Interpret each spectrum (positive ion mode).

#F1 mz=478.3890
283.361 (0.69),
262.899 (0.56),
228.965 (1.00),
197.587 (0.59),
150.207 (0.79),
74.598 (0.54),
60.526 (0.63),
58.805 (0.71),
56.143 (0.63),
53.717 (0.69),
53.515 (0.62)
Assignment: Ion formula probably C29H52NO4+. A better scan would help confirm this. Much of the strong signal is not assigned to this ion. The spectrum may be mixed. It comes off at 20.3 min. Collision energy 23.

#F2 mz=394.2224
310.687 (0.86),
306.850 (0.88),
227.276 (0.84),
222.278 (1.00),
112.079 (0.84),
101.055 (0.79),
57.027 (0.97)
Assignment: Ion formula probably C21H32NO6+. A better scan would help confirm this. Much of the strong signal is not assigned to this ion. It comes off at 20.3 min. Collision energy 23.

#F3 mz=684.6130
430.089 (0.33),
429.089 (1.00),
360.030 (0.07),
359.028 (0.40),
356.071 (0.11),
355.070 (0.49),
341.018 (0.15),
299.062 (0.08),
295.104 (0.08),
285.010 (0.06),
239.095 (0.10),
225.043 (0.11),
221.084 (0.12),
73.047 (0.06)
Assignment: Likely siloxane background ion. (p = 0.95) The spectrum may be mixed. It comes off at 20.3 min. Collision energy 23.

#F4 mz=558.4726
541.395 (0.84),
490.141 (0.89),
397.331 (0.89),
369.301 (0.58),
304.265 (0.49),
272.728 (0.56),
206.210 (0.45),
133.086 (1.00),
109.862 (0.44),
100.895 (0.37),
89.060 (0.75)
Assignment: C32H64NO6+; most likely C32H60O6 as [M+NH4]+. No structure assigned. It comes off at 20.3 min. Collision energy 23.

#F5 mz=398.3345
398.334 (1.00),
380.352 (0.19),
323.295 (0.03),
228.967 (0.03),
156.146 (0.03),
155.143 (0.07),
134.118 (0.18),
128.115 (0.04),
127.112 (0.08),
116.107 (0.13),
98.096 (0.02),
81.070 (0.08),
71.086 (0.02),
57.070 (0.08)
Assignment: The ion is C24H45O4+. What was isolated is the M+1 isotope of that ion. The spectrum may be mixed. It comes off at 20.3 min. Collision energy 23.

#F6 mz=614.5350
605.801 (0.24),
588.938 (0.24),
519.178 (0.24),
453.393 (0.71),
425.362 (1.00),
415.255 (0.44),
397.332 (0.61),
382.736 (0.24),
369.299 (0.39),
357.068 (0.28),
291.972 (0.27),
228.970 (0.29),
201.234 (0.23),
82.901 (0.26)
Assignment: C36H72NO6+; most likely C36H68O6 as [M+NH4]+. No structure assigned. Much of the strong signal is not assigned to this ion. It comes off at 20.3 min. Collision energy 23.

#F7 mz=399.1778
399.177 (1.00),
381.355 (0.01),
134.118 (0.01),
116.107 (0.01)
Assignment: Ion formula probably C21H28NaO6+. This ion alone may not settle the call. It comes off at 20.4 min. Collision energy 23.

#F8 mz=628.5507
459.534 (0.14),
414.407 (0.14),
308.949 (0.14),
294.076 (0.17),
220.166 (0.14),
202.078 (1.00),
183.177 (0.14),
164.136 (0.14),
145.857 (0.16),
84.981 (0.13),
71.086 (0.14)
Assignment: Ion formula probably C37H74NO6+. It comes off at 20.4 min. Collision energy 23.

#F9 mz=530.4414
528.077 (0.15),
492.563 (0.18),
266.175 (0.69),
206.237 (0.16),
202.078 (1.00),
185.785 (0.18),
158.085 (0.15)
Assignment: The ion is C30H60NO6+. A better scan would help confirm this. It comes off at 20.4 min. Collision energy 23.

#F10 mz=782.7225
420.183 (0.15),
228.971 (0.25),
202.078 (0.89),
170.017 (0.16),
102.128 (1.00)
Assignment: The ion is C48H96NO6+. It comes off at 20.4 min. Collision energy 23.

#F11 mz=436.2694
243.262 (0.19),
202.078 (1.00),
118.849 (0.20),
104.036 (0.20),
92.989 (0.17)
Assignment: Ion formula probably C24H38NO6+. (p = 0.60). It comes off at 20.4 min. Collision energy 23.
Structure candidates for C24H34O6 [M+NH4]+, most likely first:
COCC(Cc1ccc(OC)c(OC)c1)C(COC)Cc1ccc(OC)c(OC)c1 (14%)
none of these (86%)
Assigned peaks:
202.078 C16H10+•

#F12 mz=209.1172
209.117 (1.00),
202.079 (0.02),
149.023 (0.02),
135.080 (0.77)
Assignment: C12H17O3+; most likely C12H16O3 as [M+H]+. No structure assigned. (p = 0.80). It comes off at 20.4 min. Collision energy 23.
Assigned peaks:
209.117 precursor
135.080 C9H11O+ (C3H6O2 lost)

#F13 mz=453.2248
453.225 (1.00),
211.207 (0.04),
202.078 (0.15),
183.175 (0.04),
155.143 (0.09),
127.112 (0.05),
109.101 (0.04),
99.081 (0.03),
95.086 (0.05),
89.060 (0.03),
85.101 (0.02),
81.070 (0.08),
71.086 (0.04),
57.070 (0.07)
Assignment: Ion formula probably C25H34NaO6+. A better scan would help confirm this. (p = 0.78) The spectrum may be mixed. It comes off at 20.4 min. Collision energy 23.
Structure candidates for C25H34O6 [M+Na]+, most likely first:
Budesonide, CCCC1OC2CC3C4CCC5=CC(=O)C=CC5(C)C4C(O)CC3(C)C2(C(=O)CO)O1 (16%)
none of these (84%)
Assigned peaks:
453.225 precursor
211.207 C14H27O+
202.078 C16H10+•
183.175 C12H23O+
155.143 C10H19O+
127.112 C8H15O+
109.101 C8H13+
99.081 C6H11O+
95.086 C7H11+
85.101 C6H13+
81.070 C6H9+
71.086 C5H11+
57.070 C4H9+

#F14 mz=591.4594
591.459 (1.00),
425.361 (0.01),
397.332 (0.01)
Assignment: Ion formula probably C34H64NaO6+. It comes off at 20.4 min. Collision energy 23.
Assigned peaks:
591.459 precursor
397.332 C24H45O4+

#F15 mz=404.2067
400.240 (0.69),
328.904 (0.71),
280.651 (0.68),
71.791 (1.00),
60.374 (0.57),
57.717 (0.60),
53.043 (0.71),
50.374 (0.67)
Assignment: Ion formula probably C22H30NO6+. A better scan would help confirm this. Much of the strong signal is not assigned to this ion. It comes off at 20.4 min. Collision energy 23.

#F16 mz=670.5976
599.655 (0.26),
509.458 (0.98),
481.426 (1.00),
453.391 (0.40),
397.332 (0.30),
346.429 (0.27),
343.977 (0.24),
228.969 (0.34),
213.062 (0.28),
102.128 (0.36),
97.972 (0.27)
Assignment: The ion is C40H80NO6+. A better scan would help confirm this. It comes off at 20.4 min. Collision energy 23.

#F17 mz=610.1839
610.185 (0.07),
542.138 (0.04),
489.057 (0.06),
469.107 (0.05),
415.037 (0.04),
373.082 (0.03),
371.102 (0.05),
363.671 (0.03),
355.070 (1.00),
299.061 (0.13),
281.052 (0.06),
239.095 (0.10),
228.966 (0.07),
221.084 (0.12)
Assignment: Likely siloxane background ion. (p = 0.95). It comes off at 20.5 min. Collision energy 23.

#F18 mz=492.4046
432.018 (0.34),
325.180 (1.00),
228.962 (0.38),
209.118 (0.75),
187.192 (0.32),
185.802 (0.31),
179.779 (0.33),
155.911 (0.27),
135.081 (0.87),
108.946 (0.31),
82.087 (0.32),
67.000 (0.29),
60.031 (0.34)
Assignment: Ion formula probably C30H54NO4+. A better scan would help confirm this. Much of the strong signal is not assigned to this ion. It comes off at 20.5 min. Collision energy 23.

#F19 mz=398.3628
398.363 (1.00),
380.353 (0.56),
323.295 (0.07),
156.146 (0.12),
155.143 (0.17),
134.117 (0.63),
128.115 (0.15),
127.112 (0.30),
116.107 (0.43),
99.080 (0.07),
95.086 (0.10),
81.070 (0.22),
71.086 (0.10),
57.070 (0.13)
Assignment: A weak lead: FA 18:1 amide of diisopropanolamine, C24H47NO3, [M+H]+. (p = 0.56) The spectrum may be mixed. It comes off at 20.5 min. Collision energy 23.
Assigned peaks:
398.363 precursor
380.353 C24H46NO2+ (H2O lost)
323.295 C21H39O2+ (C3H9NO lost)
155.143 C10H19O+
134.117 C6H16NO2+
127.112 C8H15O+
116.107 C6H14NO+
99.080 C6H11O+
95.086 C7H11+
81.070 C6H9+
71.086 C5H11+
57.070 C4H9+

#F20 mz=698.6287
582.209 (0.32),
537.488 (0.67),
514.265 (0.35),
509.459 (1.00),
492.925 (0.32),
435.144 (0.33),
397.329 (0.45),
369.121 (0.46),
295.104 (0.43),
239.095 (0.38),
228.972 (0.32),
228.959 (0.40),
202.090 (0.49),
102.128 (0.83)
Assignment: Ion formula probably C42H84NO6+. It comes off at 20.5 min. Collision energy 23.

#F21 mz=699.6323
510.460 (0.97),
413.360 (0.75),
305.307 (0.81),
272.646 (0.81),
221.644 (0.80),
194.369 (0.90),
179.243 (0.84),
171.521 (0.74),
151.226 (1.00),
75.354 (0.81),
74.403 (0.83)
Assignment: Ion formula probably C42H84NO6+. What was isolated is the M+1 isotope of that ion. It comes off at 20.5 min. Collision energy 23.

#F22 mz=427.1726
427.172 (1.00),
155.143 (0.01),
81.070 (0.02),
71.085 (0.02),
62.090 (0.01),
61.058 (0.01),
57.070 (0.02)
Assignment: Ion formula probably C22H28NaO7+. This ion alone may not settle the call. (p = 0.66). It comes off at 20.5 min. Collision energy 23.
Assigned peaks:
427.172 precursor
155.143 C10H19O+
81.070 C6H9+
71.085 C5H11+
57.070 C4H9+

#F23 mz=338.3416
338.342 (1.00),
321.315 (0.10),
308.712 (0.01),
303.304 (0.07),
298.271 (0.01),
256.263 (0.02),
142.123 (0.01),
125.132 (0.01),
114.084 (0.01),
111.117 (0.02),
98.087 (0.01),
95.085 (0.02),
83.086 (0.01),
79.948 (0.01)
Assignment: A weak lead: FA 22:1 amide, C22H43NO, [M+H]+. (p = 0.68). It comes off at 20.5 min. Collision energy 23.
Assigned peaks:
338.342 precursor
321.315 C22H41O+ (NH3 lost)
303.304 C22H39+ (H2O + NH3 lost)
256.263 C16H34NO+ (C6H10 lost)
142.123 C8H16NO+
125.132 C9H17+
111.117 C8H15+
95.085 C7H11+
83.086 C6H11+

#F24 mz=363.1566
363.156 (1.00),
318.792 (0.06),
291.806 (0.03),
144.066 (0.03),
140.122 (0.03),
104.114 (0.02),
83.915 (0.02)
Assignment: Ion formula probably C21H24NaO4+. This ion alone may not settle the call. It comes off at 20.5 min. Collision energy 23.

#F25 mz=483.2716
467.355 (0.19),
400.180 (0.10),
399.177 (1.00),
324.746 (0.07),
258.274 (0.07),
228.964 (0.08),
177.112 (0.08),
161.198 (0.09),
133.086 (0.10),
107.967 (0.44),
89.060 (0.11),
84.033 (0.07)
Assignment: No confident formula. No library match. It comes off at 20.6 min. Collision energy 23.

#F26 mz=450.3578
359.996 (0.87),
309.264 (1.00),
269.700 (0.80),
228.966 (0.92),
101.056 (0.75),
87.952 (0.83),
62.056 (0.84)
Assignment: Ion formula probably C27H48NO4+. A better scan would help confirm this. Much of the strong signal is not assigned to this ion. It comes off at 20.6 min. Collision energy 23.

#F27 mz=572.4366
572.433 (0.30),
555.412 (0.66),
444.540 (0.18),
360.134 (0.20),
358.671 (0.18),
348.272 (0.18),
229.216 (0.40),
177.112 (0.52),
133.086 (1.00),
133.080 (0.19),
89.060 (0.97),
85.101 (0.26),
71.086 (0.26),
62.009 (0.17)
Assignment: [M+NH4]+ of C28H58O10; a weak lead is CCCCCCCCCCOCCOCCOCCOCCOCCOCCOCCOCCOCCO or something close to it. Class: Organooxygen compounds. (p = 0.52). It comes off at 20.6 min. Collision energy 23.
Structure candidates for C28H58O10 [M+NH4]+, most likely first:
CCCCCCCCCCOCCOCCOCCOCCOCCOCCOCCOCCOCCO (52%)
CC(C)CCCCCCCOCCOCCOCCOCCOCCOCCOCCOCCOCCO (4%)
none of these (44%)
Assigned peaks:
572.433 precursor
555.412 C28H59O10+ (NH3 lost)
229.216 C14H29O2+
177.112 C8H17O4+
133.086 C6H13O3+
89.060 C4H9O2+
85.101 C6H13+
71.086 C5H11+

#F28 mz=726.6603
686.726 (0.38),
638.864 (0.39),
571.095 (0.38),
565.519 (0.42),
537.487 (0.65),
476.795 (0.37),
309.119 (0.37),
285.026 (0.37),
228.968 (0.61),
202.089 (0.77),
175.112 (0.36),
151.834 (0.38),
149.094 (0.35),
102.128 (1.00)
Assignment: The ion is C44H88NO6+. It comes off at 20.6 min. Collision energy 23.

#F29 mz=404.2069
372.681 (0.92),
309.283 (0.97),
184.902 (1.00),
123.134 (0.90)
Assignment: Ion formula probably C22H30NO6+. A better scan would help confirm this. Much of the strong signal is not assigned to this ion. It comes off at 20.6 min. Collision energy 23.

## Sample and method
Sample origin: Homo sapiens
MS platform: Thermo Orbitrap Exploris 240
Sample: time: 72 hours post infection; strain: HFF-hTERT fibroblasts; material: cultured fibroblast cells; treatment: HCMV infection (TB40/E-GFP)
Study: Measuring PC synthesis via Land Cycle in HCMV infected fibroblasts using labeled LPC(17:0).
